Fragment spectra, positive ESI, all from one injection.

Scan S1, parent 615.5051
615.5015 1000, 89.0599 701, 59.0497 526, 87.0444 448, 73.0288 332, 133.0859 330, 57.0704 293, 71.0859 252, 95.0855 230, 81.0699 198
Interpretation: By mass alone: 95.0855 C7H11+, 89.0599 C4H9O2+, 87.0444 C4H7O2+, 81.0699 C6H9+, 73.0288 C3H5O2+, 71.0859 C5H11+, 59.0497 C3H7O+, 57.0704 C4H9+. Often a marker: 89.0599 (polyethylene glycol unit); isomers are possible. Formula: undetermined. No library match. tR 318 s.

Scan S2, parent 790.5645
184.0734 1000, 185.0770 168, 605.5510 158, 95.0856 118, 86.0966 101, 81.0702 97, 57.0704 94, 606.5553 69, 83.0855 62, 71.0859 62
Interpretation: Ion C42H81NO10P+, likely [M+H]+ of C42H80NO10P; structure open. Class: Glycerophospholipids. Confidence 0.85. tR 322 s.
Peak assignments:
- 605.5510 C39H73O4+ loss of C3H8NO6P
- 184.0734 C5H15NO4P+
- 95.0856 C7H11+
- 86.0966 C5H12N+
- 83.0855 C6H11+
- 81.0702 C6H9+
- 71.0859 C5H11+
- 57.0704 C4H9+

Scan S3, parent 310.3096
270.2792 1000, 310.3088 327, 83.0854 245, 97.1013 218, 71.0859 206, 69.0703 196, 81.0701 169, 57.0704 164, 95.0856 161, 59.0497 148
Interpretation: Ion C20H40NO+, likely [M+H]+ of C20H39NO; structure open. Confidence 0.73. tR 326 s.
Peak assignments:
- 310.3088 C20H40NO+ precursor
- 270.2792 C17H36NO+ loss of C3H4
- 97.1013 C7H13+
- 95.0856 C7H11+
- 83.0854 C6H11+
- 81.0701 C6H9+
- 71.0859 C5H11+
- 69.0703 C5H9+
- 59.0497 C3H7O+
- 57.0704 C4H9+

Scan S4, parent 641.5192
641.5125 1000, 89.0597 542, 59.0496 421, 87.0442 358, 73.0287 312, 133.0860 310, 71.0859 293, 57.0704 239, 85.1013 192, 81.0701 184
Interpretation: By mass alone: 89.0597 C4H9O2+, 87.0442 C4H7O2+, 85.1013 C6H13+, 81.0701 C6H9+, 73.0287 C3H5O2+, 71.0859 C5H11+, 59.0496 C3H7O+, 57.0704 C4H9+. Often a marker: 89.0597 (polyethylene glycol unit); isomers are possible. Formula: undetermined. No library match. tR 328 s.

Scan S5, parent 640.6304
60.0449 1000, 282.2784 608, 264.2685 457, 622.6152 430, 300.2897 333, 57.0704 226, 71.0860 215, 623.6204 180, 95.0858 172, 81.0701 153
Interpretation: By mass alone: 95.0858 C7H11+, 81.0701 C6H9+, 71.0860 C5H11+, 60.0449 C2H6NO+, 57.0704 C4H9+. Formula: undetermined. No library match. tR 343 s.

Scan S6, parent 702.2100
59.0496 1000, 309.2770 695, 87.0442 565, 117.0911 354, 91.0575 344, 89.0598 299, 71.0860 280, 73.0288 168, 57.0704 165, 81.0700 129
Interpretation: Likely siloxane background ion. A better scan would help confirm this. Confidence 0.93. tR 347 s.

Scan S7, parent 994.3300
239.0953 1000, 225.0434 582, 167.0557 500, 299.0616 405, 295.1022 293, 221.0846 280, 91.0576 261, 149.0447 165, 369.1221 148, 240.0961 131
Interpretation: Likely siloxane background ion. Confidence 0.95. tR 347 s.

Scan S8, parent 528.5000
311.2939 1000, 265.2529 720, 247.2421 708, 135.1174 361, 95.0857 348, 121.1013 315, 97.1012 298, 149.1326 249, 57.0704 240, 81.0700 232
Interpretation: Tentative formulas, best first: C32H66NO4+ (96% of fragment height). If right, neutral C32H62O4, [M+NH4]+. Under C32H66NO4+: fragment formulas: 311.2939 C20H39O2+, 265.2529 C18H33O+, 247.2421 C18H31+, 149.1326 C11H17+, 135.1174 C10H15+, 121.1013 C9H13+, 97.1012 C7H13+, 95.0857 C7H11+, 81.0700 C6H9+, 57.0704 C4H9+. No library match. tR 354 s.

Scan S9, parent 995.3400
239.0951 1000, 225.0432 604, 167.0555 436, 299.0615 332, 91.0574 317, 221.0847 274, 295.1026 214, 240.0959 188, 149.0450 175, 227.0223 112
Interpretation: Likely siloxane background ion. Confidence 0.95. tR 359 s.

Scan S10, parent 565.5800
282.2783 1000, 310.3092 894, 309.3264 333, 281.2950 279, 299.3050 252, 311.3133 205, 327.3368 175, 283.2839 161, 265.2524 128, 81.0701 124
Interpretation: By mass alone: 81.0701 C6H9+. Formula: undetermined. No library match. tR 359 s.

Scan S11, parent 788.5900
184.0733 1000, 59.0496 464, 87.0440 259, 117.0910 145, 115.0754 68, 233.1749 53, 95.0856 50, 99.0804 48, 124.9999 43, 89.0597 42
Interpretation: By mass alone: 87.0440 C4H7O2+, 59.0496 C3H7O+. Formula: undetermined. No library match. tR 360 s.

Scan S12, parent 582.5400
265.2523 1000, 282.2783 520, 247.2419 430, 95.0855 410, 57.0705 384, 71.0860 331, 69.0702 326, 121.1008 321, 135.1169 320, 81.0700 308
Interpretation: By mass alone: 135.1169 C10H15+, 121.1008 C9H13+, 95.0855 C7H11+, 81.0700 C6H9+, 71.0860 C5H11+, 69.0702 C5H9+, 57.0705 C4H9+. Formula: undetermined. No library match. tR 362 s.

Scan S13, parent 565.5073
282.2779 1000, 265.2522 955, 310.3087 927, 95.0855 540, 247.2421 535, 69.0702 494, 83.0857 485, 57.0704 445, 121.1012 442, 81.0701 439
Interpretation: By mass alone: 121.1012 C9H13+, 95.0855 C7H11+, 83.0857 C6H11+, 81.0701 C6H9+, 69.0702 C5H9+, 57.0704 C4H9+. Formula: undetermined. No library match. tR 364 s.

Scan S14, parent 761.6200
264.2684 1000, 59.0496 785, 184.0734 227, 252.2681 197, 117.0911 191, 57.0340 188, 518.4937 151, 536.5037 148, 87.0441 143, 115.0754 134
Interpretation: By mass alone: 87.0441 C4H7O2+, 59.0496 C3H7O+, 57.0340 C3H5O+. Formula: undetermined. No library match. tR 364 s.

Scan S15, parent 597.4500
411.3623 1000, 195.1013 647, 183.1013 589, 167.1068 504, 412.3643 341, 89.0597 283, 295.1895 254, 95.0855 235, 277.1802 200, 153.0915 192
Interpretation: Best ion formula, uncertain: C36H62NaO5+. Another ion of the same compound would help confirm this. Confidence 0.50. tR 366 s.
Peak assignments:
- 277.1802 C17H25O3+
- 195.1013 C11H15O3+
- 183.1013 C10H15O3+
- 167.1068 C10H15O2+
- 153.0915 C9H13O2+
- 95.0855 C7H11+

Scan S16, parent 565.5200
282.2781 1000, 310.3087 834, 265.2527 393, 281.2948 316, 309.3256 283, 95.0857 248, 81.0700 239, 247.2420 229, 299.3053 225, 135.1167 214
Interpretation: Best ion formula, uncertain: C36H69O4+. A better scan would help confirm this. tR 366 s.

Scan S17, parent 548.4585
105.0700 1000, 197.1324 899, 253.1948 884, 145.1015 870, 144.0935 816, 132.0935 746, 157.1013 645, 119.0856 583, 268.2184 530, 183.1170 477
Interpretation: By mass alone: 157.1013 C12H13+, 145.1015 C11H13+, 119.0856 C9H11+, 105.0700 C8H9+. Tentative formulas, best first: C36H58N3O+ (96% of fragment height). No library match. tR 370 s.

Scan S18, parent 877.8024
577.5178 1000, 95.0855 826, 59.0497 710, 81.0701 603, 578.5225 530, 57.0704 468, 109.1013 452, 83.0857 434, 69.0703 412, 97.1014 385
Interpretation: Best ion formula, uncertain: C55H106NO6+. tR 374 s.

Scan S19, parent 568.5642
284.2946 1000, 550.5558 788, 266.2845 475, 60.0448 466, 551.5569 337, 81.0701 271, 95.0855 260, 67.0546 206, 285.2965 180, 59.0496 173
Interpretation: Likely the lipid Cer 36:0;O2 (C36H73NO3, [M+H]+). Confidence 0.81. tR 375 s.
Peak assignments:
- 550.5558 C36H72NO2+ loss of H2O
- 284.2946 C18H38NO+
- 266.2845 C18H36N+
- 95.0855 C7H11+
- 81.0701 C6H9+
- 67.0546 C5H7+
- 60.0448 C2H6NO+
- 59.0496 C3H7O+

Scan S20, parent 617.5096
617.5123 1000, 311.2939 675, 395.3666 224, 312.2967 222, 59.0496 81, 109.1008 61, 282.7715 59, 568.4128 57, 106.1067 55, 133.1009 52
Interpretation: By mass alone: 133.1009 C10H13+, 109.1008 C8H13+, 59.0496 C3H7O+. Formula: undetermined. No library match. tR 381 s.

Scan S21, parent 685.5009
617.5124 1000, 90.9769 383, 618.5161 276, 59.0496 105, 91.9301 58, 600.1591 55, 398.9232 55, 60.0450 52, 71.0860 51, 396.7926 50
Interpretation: By mass alone: 71.0860 C5H11+, 60.0450 C2H6NO+, 59.0496 C3H7O+. Formula: undetermined. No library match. tR 396 s.

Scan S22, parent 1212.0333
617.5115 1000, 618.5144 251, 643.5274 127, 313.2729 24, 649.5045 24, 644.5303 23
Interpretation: Best ion formula, uncertain: C74H140NaO10+. Much of the strong signal is not assigned to this ion. tR 398 s.

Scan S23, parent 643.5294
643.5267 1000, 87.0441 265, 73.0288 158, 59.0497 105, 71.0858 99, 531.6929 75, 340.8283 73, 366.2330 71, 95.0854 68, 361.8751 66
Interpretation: Best ion formula, uncertain: C41H71O5+. Confidence 0.59. tR 398 s.
Peak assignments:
- 643.5267 C41H71O5+ precursor
- 95.0854 C7H11+
- 87.0441 C4H7O2+
- 73.0288 C3H5O2+
- 71.0858 C5H11+
- 59.0497 C3H7O+

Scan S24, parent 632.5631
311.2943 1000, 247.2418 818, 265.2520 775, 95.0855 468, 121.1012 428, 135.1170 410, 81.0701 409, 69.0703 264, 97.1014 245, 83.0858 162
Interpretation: Tentative formulas, best first: C40H74NO4+ (93% of fragment height). If right, neutral C40H70O4, [M+NH4]+. Under C40H74NO4+: fragments: 311.2943 C20H39O2+, 265.2520 C18H33O+, 247.2418 C18H31+, 135.1170 C10H15+, 121.1012 C9H13+, 97.1014 C7H13+, 95.0855 C7H11+, 83.0858 C6H11+, 81.0701 C6H9+, 69.0703 C5H9+. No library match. tR 402 s.

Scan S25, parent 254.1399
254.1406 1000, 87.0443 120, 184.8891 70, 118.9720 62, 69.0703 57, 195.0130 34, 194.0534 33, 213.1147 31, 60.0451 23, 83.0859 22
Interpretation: By mass alone: 87.0443 C4H7O2+, 83.0859 C6H11+, 69.0703 C5H9+, 60.0451 C2H6NO+. Formula: undetermined. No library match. tR 404 s.

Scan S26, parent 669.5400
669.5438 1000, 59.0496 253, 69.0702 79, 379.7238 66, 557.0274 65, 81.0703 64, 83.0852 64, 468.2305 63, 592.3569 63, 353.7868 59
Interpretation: By mass alone: 83.0852 C6H11+, 81.0703 C6H9+, 69.0702 C5H9+, 59.0496 C3H7O+. Formula: undetermined. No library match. tR 405 s.

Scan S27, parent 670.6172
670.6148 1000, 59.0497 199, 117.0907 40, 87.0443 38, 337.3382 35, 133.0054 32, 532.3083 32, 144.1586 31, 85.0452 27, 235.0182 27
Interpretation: Best ion formula, uncertain: C41H82NO5+. What was isolated is the M+2 isotope of that ion. Confidence 0.59. tR 407 s.

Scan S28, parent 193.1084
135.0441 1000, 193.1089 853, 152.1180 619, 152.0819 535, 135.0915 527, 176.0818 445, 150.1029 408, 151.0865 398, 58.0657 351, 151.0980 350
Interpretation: Best ion formula, uncertain: C9H13N4O+. The call may need more than this one scan. Confidence 0.68. tR 415 s.
Peak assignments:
- 193.1089 C9H13N4O+ precursor
- 176.0818 C9H10N3O+ loss of NH3
- 152.0819 C7H10N3O+ loss of C2H3N
- 151.0980 C7H11N4+ loss of C2H2O
- 151.0865 C8H11N2O+ loss of CH2N2
- 150.1029 C8H12N3+ loss of HNCO
- 135.0915 C8H11N2+ loss of CH2N2O
- 58.0657 C3H8N+ loss of C6H5N3O

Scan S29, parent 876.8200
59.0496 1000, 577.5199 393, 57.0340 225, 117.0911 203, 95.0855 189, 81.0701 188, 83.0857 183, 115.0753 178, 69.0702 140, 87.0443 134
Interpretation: By mass alone: 95.0855 C7H11+, 87.0443 C4H7O2+, 83.0857 C6H11+, 81.0701 C6H9+, 69.0702 C5H9+, 59.0496 C3H7O+, 57.0340 C3H5O+. Formula: undetermined. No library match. tR 442 s.

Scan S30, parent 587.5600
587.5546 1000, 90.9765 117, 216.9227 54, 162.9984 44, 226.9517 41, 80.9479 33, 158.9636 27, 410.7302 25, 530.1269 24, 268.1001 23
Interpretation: Likely inorganic or metal-containing ion. Confidence 0.65. tR 444 s.

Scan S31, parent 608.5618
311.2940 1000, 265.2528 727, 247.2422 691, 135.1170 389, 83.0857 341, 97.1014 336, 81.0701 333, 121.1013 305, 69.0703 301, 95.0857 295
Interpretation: Ion C38H74NO4+, likely [M+NH4]+ of C38H70O4; structure open. Confidence 0.99. tR 448 s.
Peak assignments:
- 311.2940 C20H39O2+
- 265.2528 C18H33O+
- 247.2422 C18H31+
- 135.1170 C10H15+
- 121.1013 C9H13+
- 97.1014 C7H13+
- 95.0857 C7H11+
- 83.0857 C6H11+
- 81.0701 C6H9+
- 69.0703 C5H9+
Chance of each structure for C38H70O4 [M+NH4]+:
- Polyoxyethylene dioleate, CCCCCCCCC=CCCCCCCCC(=O)OCCOC(=O)CCCCCCCC=CCCCCCCCC, p=0.21
- 1-[(Z)-octadec-9-enoyl]oxyethyl (Z)-octadec-9-enoate, CCCCCCCCC=CCCCCCCCC(=O)OC(C)OC(=O)CCCCCCCC=CCCCCCCCC, p=0.17
- something else, p=0.62

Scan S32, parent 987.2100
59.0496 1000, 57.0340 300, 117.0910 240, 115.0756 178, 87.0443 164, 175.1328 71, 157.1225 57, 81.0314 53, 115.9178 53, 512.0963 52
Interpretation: By mass alone: 157.1225 C9H17O2+, 115.0756 C6H11O2+, 87.0443 C4H7O2+, 59.0496 C3H7O+, 57.0340 C3H5O+. Formula: undetermined. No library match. tR 453 s.

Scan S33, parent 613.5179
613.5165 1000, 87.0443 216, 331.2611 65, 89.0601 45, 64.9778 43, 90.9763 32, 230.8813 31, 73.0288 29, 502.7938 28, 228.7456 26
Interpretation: Best ion formula, uncertain: C40H69O4+. tR 457 s.

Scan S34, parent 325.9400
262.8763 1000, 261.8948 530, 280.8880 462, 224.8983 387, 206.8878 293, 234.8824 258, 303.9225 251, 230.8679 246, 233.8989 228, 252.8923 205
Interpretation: Likely inorganic or metal-containing ion. Confidence 0.80. tR 466 s.

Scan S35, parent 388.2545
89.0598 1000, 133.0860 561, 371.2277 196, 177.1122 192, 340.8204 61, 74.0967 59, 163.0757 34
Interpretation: Likely Octaethylene glycol, OCCOCCOCCOCCOCCOCCOCCOCCO (C16H34O9, [M+NH4]+). Class: Organooxygen compounds. Confidence 0.90. tR 496 s.
Peak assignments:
- 371.2277 C16H35O9+ loss of NH3
- 177.1122 C8H17O4+
- 133.0860 C6H13O3+
- 89.0598 C4H9O2+
Chance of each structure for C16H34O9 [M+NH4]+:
- Octaethylene glycol, OCCOCCOCCOCCOCCOCCOCCOCCO, p=0.90
- something else, p=0.10

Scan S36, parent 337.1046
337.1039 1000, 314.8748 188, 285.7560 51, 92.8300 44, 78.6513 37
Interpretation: Ion formula C18H18NaO5+; adduct and structure open. Another ion of the same compound would help confirm this. tR 502 s.

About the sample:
Organism or sample type: Homo sapiens
MS platform: Q Exactive
Study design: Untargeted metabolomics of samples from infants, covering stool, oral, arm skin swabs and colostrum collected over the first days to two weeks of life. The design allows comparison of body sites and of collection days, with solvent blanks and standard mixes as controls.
Material: feces
Time: day 2
Extract: ethanol-water (9:1)
Method: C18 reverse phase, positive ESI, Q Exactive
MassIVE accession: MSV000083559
